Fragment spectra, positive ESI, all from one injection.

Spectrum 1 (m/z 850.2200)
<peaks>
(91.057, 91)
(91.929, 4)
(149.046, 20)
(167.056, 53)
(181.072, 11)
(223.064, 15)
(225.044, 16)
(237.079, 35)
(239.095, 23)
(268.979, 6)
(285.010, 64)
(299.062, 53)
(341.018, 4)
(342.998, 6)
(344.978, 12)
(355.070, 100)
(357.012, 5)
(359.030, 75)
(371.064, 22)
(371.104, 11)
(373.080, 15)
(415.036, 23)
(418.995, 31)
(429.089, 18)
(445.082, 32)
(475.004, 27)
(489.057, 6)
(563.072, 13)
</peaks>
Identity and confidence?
Likely siloxane background ion. Estimated probability 0.95. Eluted at 13.0 min.

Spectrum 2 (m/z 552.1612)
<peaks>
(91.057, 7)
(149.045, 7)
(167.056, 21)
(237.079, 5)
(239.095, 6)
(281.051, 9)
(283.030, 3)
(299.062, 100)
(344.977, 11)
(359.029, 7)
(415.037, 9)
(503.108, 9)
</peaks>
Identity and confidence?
Likely siloxane background ion. Estimated probability 0.95. Eluted at 13.0 min.

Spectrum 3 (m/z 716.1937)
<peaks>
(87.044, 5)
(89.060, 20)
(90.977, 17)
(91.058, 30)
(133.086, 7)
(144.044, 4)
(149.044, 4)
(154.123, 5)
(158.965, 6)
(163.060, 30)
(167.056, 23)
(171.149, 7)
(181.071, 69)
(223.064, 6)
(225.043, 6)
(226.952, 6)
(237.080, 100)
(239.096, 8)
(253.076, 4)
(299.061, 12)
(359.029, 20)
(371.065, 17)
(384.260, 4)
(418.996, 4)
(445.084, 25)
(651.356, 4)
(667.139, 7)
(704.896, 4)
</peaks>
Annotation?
By mass alone: 171.149 C9H19N2O+, 163.060 C6H11O5+, 133.086 C6H13O3+, 89.060 C4H9O2+. Commonly read as 163.060 (hexose oxonium), 89.060 (polyethylene glycol unit), though other structures fit. No formula scored well. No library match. Eluted at 13.1 min.

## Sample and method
Source given for the study: environmental samples
Instrument: Q Exactive
Preparation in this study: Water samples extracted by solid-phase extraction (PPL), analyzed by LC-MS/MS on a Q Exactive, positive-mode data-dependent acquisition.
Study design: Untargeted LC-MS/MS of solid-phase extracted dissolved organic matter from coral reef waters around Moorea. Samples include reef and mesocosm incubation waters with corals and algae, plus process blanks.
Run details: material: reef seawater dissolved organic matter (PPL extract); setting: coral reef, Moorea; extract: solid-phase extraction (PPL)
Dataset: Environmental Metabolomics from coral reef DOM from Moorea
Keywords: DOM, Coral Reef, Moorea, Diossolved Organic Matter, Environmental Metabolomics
